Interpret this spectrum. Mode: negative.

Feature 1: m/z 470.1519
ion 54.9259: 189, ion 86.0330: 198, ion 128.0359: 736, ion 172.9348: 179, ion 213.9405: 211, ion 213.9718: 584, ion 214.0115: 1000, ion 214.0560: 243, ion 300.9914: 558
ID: The ion is C17H28NO14-. A better scan would help confirm this. Observed at 2.1 min. CE 40.

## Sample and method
Organism or sample type: Triticum aestivum
Mass spectrometer: Thermo Q Exactive HF-X Orbitrap
Study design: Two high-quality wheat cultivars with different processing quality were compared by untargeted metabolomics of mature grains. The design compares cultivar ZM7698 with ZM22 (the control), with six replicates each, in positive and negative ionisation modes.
Material: grain
Strain: Zhoumai 22
Method: negative polarity, C18
Extract: 80% methanol
Sample: cultivar: ZM22
Title: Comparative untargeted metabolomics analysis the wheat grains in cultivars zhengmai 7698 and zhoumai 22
